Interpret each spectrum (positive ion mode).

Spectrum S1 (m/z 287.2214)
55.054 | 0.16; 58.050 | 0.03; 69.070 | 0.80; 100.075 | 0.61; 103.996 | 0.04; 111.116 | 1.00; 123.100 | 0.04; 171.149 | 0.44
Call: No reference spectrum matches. Formula: undetermined. Small ions: 69.070 C5H9+, 55.054 C4H7+. Observed at 13.9 min.

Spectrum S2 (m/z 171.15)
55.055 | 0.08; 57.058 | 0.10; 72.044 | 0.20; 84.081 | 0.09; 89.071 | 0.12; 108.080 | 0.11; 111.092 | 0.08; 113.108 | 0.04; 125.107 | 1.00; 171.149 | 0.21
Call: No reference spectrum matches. Formula: undetermined. Small ions: 125.107 C7H13N2+, 111.092 C6H11N2+, 89.071 C3H9N2O+, 84.081 C5H10N+, 72.044 C3H6NO+, 55.055 C4H7+. Observed at 13.9 min.

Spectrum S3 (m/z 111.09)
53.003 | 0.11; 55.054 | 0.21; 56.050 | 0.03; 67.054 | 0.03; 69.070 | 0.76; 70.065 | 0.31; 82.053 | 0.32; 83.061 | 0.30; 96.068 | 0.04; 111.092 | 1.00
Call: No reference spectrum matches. Formula: undetermined. Small ions: 83.061 C4H7N2+, 70.065 C4H8N+, 69.070 C5H9+, 55.054 C4H7+. Commonly read as 70.065 (proline immonium), though other structures fit. Observed at 13.9 min.

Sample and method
Sample origin: Homo sapiens
Mass spectrometer: Q Exactive
Study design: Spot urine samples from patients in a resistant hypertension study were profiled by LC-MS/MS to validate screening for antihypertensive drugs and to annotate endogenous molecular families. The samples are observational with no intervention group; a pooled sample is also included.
Extract: chloroform/methanol/water (1:3:1)
Clinical group: resistant hypertension patients
Material: urine
Smoking: NonSmoker
Method: pHILIC, Q Exactive, positive mode MS/MS
Project: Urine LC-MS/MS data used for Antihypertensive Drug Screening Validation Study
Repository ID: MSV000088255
